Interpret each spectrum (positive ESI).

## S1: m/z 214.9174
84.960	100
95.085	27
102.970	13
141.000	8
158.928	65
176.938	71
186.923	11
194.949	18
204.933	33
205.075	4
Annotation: Reads as inorganic or metal-containing ion. (p = 0.80). Elutes at 2.8 min.

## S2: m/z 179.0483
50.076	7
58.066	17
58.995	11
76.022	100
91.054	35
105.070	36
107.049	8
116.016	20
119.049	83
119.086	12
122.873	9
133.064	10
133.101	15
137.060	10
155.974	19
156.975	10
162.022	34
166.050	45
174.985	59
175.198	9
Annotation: Neutral losses: NH3 to 162.022. Tentative composition C5H11N2O3S+. This spectrum alone may not be enough to confirm it. Elutes at 2.8 min.

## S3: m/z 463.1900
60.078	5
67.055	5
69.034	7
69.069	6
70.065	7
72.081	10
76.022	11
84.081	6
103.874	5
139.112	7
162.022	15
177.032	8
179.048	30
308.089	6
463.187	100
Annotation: Small ions: 139.112 C9H15O+, 72.081 C4H10N+, 69.034 C4H5O+. No formula scored well. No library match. Elutes at 2.9 min.

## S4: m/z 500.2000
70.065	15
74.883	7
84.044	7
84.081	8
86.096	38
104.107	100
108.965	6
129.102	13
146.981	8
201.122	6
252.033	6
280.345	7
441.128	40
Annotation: Neutral losses: C3H9N to 441.128. Small ions: 104.107 C5H14NO+, 86.096 C5H12N+, 70.065 C4H8N+. Possible markers: 104.107 (choline), 86.096 (leucine or isoleucine immonium). No formula scored well. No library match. Elutes at 2.9 min.

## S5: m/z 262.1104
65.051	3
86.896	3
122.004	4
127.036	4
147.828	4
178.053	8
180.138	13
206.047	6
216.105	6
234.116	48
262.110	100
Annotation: Neutral losses: CO to 234.116, CH2O2 to 216.105, C4H8 to 206.047. Candidate ion formulas, none certain: C11H20NO4S+ (66% of fragment height). Top candidate: [M+H]+ of C11H19NO4S. Assuming C11H20NO4S+: main product ions: 234.116 C10H20NO3S+, 180.138 C11H18NO+. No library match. Elutes at 2.9 min.

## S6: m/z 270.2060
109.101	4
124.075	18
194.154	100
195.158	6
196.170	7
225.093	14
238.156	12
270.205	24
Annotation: Peaks explained: 196.170 C12H22NO+, 194.154 C12H20NO+, 124.075 C7H10NO+, 109.101 C8H13+. Tentative composition C15H28NO3+. (p = 0.56). Elutes at 3.0 min.

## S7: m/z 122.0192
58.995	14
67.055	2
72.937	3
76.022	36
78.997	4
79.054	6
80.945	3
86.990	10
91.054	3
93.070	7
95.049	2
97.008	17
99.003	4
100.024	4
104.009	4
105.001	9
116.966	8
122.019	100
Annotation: No formula scored well. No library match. Elutes at 3.0 min.

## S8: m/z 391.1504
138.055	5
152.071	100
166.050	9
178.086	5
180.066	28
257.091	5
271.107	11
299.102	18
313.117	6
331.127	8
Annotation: Small ions: 152.071 C8H10NO2+, 138.055 C7H8NO2+. Candidate ion formulas, none certain: C19H23N2O7+ (97% of fragment height). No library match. Elutes at 3.0 min.

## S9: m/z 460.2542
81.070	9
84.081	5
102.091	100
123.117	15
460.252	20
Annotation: Small ions: 123.117 C9H15+, 102.091 C5H12NO+, 81.070 C6H9+. Candidate ion formulas, none certain: C22H38NO9+ (83% of fragment height). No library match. Elutes at 3.0 min.

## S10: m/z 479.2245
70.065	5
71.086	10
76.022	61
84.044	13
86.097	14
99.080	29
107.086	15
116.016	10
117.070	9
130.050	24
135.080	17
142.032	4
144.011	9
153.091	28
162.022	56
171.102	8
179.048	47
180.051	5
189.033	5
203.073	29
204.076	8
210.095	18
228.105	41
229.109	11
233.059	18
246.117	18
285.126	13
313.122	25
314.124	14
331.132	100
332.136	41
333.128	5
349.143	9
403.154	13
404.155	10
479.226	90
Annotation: Small ions: 130.050 C5H8NO3+, 107.086 C8H11+, 99.080 C6H11O+. No formula scored well. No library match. Elutes at 3.1 min.

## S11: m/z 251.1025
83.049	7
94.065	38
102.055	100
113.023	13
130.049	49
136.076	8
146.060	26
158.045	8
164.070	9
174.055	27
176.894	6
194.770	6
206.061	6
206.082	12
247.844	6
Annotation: Neutral losses: CH3NO to 206.082. Peaks explained: 174.055 C10H8NO2+, 130.049 C5H8NO3+, 102.055 C4H8NO2+, 94.065 C6H8N+. Tentatively methyl 4-(2-aminophenyl)-2-formamido-4-oxobutanoate, COC(=O)C(CC(=O)c1ccccc1N)NC=O or a related isomer (C12H14N2O4, [M+H]+). Likely class: Carboxylic acids and derivatives. (p = 0.51). Elutes at 3.1 min.
Chance of each structure for C12H14N2O4 [M+H]+: 0.34 methyl 4-(2-aminophenyl)-2-formamido-4-oxobutanoate, COC(=O)C(CC(=O)c1ccccc1N)NC=O | 0.66 something else

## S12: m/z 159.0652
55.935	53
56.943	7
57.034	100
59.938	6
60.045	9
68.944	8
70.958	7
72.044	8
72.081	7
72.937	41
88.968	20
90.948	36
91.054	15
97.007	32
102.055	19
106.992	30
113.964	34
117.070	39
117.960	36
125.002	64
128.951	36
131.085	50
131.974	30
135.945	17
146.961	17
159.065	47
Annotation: Tentative composition C7H11O4+. A better scan would help confirm this. Much of the strong signal is not assigned to this ion. Elutes at 3.1 min.

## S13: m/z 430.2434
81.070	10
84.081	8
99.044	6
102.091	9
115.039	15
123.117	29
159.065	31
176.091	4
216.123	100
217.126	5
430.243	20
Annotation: Likely COC(=O)CCC(=O)OCCN1C(C)(C)CC(OC(=O)CCC(=O)OC)CC1(C)C (C21H35NO8, [M+H]+). Likely class: Carboxylic acids and derivatives. (p = 0.78). Elutes at 3.1 min.
Chance of each structure for C21H35NO8 [M+H]+: 0.78 COC(=O)CCC(=O)OCCN1C(C)(C)CC(OC(=O)CCC(=O)OC)CC1(C)C | 0.22 something else

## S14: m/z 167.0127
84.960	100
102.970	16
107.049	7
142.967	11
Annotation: Reads as calcium adduct ion (CaC5H7N2O2+). (p = 0.86). Elutes at 3.1 min.

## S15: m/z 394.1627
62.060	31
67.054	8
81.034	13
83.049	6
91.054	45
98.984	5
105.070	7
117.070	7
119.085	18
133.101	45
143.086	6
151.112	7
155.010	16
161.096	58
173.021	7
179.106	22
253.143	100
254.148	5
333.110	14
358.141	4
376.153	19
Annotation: Neutral losses: H2O to 376.153, C2H8NO4P to 253.143. Small ions: 133.101 C10H13+, 91.054 C7H7+, 62.060 C2H8NO+. Possible markers: 91.054 (benzyl or tropylium). Candidate ion formulas, none certain: C16H29NO8P+ (97% of fragment height). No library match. Elutes at 3.1 min.

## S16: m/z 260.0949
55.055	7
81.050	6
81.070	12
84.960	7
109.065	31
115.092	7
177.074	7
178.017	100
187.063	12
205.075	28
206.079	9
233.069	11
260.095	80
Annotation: Small ions: 109.065 C7H9O+, 81.070 C6H9+, 55.055 C4H7+. Candidate ion formulas, none certain: C11H18NO4S+ (52% of fragment height). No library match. Elutes at 3.1 min.

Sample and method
Sample origin: Mus musculus
Instrument: Q Exactive
Preparation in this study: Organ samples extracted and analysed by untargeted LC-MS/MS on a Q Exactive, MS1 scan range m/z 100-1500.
Material: blood
Sex: female
Dataset: ABX 3D Mouse Plates 22-28
